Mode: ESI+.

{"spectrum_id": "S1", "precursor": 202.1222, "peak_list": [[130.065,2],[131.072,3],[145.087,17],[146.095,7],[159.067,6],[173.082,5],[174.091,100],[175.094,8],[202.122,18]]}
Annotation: Tentatively 6-ethoxy-2,4-dimethylquinoline, CCOc1ccc2nc(C)cc(C)c2c1 (C13H15NO, [M+H]+). Likely class: Quinolines and derivatives. Estimated probability 0.53. Observed at 3.7 min.
Peak assignments: 145.087 C10H11N+•; 174.091 C11H12NO+ loss of C2H4; 202.122 precursor
Chance of each structure for C13H15NO [M+H]+: 6-ethoxy-2,4-dimethylquinoline, CCOc1ccc2nc(C)cc(C)c2c1: 53%; something else: 47%

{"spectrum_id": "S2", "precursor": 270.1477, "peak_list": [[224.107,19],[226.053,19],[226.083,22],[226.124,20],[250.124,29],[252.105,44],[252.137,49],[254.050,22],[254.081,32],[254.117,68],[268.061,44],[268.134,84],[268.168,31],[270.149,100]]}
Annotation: Neutral losses: H2O to 252.137, C2H6O to 224.107. Candidate ion formulas, none certain: C17H20NO2+, score 0.63. If right, neutral C17H19NO2, [M+H]+. Under C17H20NO2+: fragments: 254.117 C16H16NO2+, 252.137 C17H18NO+, 224.107 C15H14NO+. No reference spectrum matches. Observed at 3.8 min.

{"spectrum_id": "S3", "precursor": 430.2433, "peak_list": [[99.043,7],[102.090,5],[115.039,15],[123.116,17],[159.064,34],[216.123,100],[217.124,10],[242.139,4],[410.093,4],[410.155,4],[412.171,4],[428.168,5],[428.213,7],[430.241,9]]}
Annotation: Best ion formula, uncertain: C21H36NO8+. This scan alone may not settle the call. Estimated probability 0.71. Observed at 3.9 min.
Peak assignments: 102.090 C5H12NO+; 115.039 C5H7O3+; 159.064 C7H11O4+; 216.123 C10H18NO4+; 242.139 C12H20NO4+; 430.241 precursor
Chance of each structure for C21H35NO8 [M+H]+: COC(=O)CCC(=O)OCCN1C(C)(C)CC(OC(=O)CCC(=O)OC)CC1(C)C: 27%; CC1(C)CC(OC(=O)CCCC(=O)O)CC(C)(C)N1CCOC(=O)CCCC(=O)O (in silico): 3%; something else: 70%

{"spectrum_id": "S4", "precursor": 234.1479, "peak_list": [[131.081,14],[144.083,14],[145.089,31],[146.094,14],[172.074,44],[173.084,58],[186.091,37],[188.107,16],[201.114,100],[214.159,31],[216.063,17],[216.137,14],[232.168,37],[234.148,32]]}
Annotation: Best ion formula, uncertain: C14H20NO2+. Estimated probability 0.82. Observed at 4.0 min.
Peak assignments: 145.089 C10H11N+•; 172.074 C11H10NO+ loss of C3H10O; 173.084 C11H11NO+•; 186.091 C12H12NO+ loss of C2H8O; 188.107 C12H14NO+ loss of C2H6O; 201.114 C13H15NO+•; 216.137 C14H18NO+ loss of H2O; 234.148 precursor

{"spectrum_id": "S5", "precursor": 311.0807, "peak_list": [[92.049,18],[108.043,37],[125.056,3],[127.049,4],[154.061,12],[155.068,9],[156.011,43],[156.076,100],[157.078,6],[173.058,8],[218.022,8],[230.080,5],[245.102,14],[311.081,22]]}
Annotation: Likely Sulfadimethoxine, COc1cc(NS(=O)(=O)c2ccc(N)cc2)nc(OC)n1 (C12H14N4O4S, [M+H]+). Estimated probability 0.79. Observed at 4.3 min.
Peak assignments: 92.049 C6H6N+ (*c1ccc(N)cc1); 127.049 C5H7N2O2+; 154.061 C6H8N3O2+ (*Nc1cc(OC)nc(OC)n1); 156.011 C6H6NO2S+ (*S(=O)(=O)c1ccc(N)cc1); 156.076 C6H10N3O2+ (*Nc1cc(OC)nc(OC)n1); 218.022 C6H8N3O4S+ (*S(=O)(=O)Nc1cc(OC)nc(OC)n1); 245.102 C12H13N4O2+ loss of H2O2S; 311.081 precursor
Chance of each structure for C12H14N4O4S [M+H]+: Sulfadimethoxine, COc1cc(NS(=O)(=O)c2ccc(N)cc2)nc(OC)n1: 79%; sulphamoprine, COc1cc(OC)nc(NS(=O)(=O)c2ccc(N)cc2)n1: 9%; Sulfadoxine, COc1ncnc(NS(=O)(=O)c2ccc(N)cc2)c1OC: 5%; something else: 7%

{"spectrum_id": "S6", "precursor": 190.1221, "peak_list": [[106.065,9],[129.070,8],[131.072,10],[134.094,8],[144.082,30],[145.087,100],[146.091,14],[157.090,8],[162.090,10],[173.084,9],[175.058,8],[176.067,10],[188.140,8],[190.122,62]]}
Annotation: Ion C12H16NO+, likely [M+H]+ of C12H15NO; structure open. Observed at 4.7 min.

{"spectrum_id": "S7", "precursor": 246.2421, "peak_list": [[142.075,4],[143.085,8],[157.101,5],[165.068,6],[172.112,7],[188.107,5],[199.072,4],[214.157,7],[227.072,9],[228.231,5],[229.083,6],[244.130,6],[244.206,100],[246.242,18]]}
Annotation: Best ion formula, uncertain: C14H32NO2+. This scan alone may not settle the call. Some main peaks are unassigned, so the spectrum may be mixed. Observed at 5.1 min.

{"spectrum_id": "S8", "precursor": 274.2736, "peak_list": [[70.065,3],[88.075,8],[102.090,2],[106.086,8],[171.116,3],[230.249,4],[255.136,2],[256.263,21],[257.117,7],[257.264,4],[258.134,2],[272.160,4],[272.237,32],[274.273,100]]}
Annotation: Best ion formula, uncertain: C16H36NO2+. Observed at 5.8 min.

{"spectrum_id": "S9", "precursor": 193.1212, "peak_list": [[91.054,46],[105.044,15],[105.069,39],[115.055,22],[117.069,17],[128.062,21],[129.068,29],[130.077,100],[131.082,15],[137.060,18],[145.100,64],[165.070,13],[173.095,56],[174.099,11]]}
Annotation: Best ion formula, uncertain: C12H17O2+. This scan alone may not settle the call. Estimated probability 0.87. Observed at 5.9 min.
Peak assignments: 91.054 C7H7+; 105.069 C8H9+ loss of C4H8O2; 115.055 C9H7+ loss of C3H10O2; 117.069 C9H9+ loss of C3H8O2; 128.062 C10H8+•; 130.077 C10H10+•; 137.060 C8H9O2+ loss of C4H8; 145.100 C11H13+ loss of CH4O2
Chance of each structure for C12H16O2 [M+H]+: Senkyunolide A, CCCCC1OC(=O)C2=C1CCC=C2: 45%; 3-butan-2-yl-4,5-dihydro-3H-2-benzofuran-1-one, CCC(C)C1OC(=O)C2=C1CCC=C2: 4%; something else: 51%

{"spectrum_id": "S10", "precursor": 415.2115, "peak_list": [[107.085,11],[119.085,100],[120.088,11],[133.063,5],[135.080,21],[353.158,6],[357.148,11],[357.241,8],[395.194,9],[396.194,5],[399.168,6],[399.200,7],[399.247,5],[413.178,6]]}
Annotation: Ion C24H31O6+, likely [M+H]+ of C24H30O6; structure open. Estimated probability 0.82. Observed at 6.3 min.
Peak assignments: 107.085 C8H11+; 119.085 C9H11+; 135.080 C9H11O+
Chance of each structure for C24H30O6 [M+H]+: Dimethyldibenzylidene sorbitol, Cc1ccc(C2OC3COC(c4ccc(C)c(C)c4)OC3C(C(O)CO)O2)cc1C: 19%; CCc1ccc(C2OC3COC(c4ccc(CC)cc4)OC3C(C(O)CO)O2)cc1: 11%; Austinoneol, C=C1C2(C)CC3=C(C)C4(C=CC(=O)OC4(C)C)CCC3(C)C1(C(=O)OC)C(=O)C2O: 4%; something else: 66%

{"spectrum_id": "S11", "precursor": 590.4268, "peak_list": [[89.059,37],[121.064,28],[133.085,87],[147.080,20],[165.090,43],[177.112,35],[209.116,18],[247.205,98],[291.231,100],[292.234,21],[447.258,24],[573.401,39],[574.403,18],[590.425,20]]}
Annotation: [M+NH4]+ of C31H56O9; a weak lead is CCCCCCCCCc1ccc(OCCOCCOCCOCCOCCOCCOCCOCCO)cc1 or something close to it. Likely class: Benzene and substituted derivatives. Estimated probability 0.52. Observed at 7.5 min.
Peak assignments: 121.064 C8H9O+; 147.080 C10H11O+; 209.116 C12H17O3+; 247.205 C17H27O+; 291.231 C19H31O2+; 447.258 C22H39O9+; 573.401 C31H57O9+ loss of NH3; 590.425 precursor
Chance of each structure for C31H56O9 [M+NH4]+: CCCCCCC(C)(C)c1ccc(OCCOCCOCCOCCOCCOCCOCCOCCO)cc1: 19%; CCCCCCCCCc1ccc(OCCOCCOCCOCCOCCOCCOCCOCCO)cc1: 19%; something else: 62%

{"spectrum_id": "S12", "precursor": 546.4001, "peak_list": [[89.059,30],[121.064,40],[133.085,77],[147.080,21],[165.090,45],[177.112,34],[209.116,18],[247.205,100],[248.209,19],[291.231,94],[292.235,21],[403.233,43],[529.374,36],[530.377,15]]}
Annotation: [M+NH4]+ of C29H52O8; a weak lead is CCCCCCCCCc1ccc(OCCOCCOCCOCCOCCOCCOCCO)cc1 or something close to it. Likely class: Benzene and substituted derivatives. Estimated probability 0.52. Observed at 7.5 min.
Peak assignments: 121.064 C8H9O+; 147.080 C10H11O+; 165.090 C10H13O2+; 209.116 C12H17O3+; 247.205 C17H27O+; 291.231 C19H31O2+; 403.233 C20H35O8+; 529.374 C29H53O8+ loss of NH3
Chance of each structure for C29H52O8 [M+NH4]+: CCCCCCCCCc1ccc(OCCOCCOCCOCCOCCOCCOCCO)cc1: 22%; CCCCCCC(C)(C)c1ccc(OCCOCCOCCOCCOCCOCCOCCO)cc1: 18%; something else: 60%

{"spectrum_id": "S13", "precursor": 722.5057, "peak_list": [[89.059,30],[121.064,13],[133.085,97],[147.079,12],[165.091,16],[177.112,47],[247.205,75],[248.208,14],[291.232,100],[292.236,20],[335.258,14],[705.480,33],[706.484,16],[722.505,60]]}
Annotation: [M+NH4]+ of C37H68O12; a weak lead is CCCCCCCCCc1ccc(OCCOCCOCCOCCOCCOCCOCCOCCOCCOCCOCCO)cc1 or something close to it. Likely class: Phenol ethers. Estimated probability 0.52. Observed at 7.6 min.
Peak assignments: 89.059 C4H9O2+; 121.064 C8H9O+; 133.085 C6H13O3+; 165.091 C10H13O2+; 177.112 C8H17O4+; 247.205 C17H27O+; 291.232 C19H31O2+; 335.258 C21H35O3+; 705.480 C37H69O12+ loss of NH3; 722.505 precursor
Chance of each structure for C37H68O12 [M+NH4]+: CCCCCCCCCc1ccc(OCCOCCOCCOCCOCCOCCOCCOCCOCCOCCOCCO)cc1: 39%; CCCCCCC(C)(C)c1ccc(OCCOCCOCCOCCOCCOCCOCCOCCOCCOCCOCCO)cc1: 5%; CCC(C)CCC(CC)c1ccc(OCCOCCOCCOCCOCCOCCOCCOCCOCCOCCOCCO)cc1: 5%; CCCCCC(C)(CC)c1ccc(OCCOCCOCCOCCOCCOCCOCCOCCOCCOCCOCCO)cc1: 4%; something else: 47%

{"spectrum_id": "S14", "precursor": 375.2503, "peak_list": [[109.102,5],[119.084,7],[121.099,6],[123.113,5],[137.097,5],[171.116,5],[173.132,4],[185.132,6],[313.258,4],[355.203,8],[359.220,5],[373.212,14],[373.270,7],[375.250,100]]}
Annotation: Ion formula C21H36NaO4+; adduct and structure open. This ion alone may not settle the call. Observed at 7.7 min.

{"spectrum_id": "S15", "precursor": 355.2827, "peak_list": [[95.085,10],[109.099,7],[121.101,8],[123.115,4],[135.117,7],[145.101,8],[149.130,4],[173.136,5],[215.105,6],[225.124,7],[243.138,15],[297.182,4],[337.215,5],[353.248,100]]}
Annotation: By mass alone: 145.101 C11H13+, 135.117 C10H15+, 121.101 C9H13+, 95.085 C7H11+. No formula scored well. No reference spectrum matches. Observed at 8.0 min.

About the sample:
Source given for the study: food metagenome
Acquired on: maXis
Preparation in this study: Standard ethanol extraction; C18 reversed-phase UHPLC on a Bruker maXis Impact, positive-mode LC-MS/MS.
Extract: ethanol
Material: black soil amendment
Method: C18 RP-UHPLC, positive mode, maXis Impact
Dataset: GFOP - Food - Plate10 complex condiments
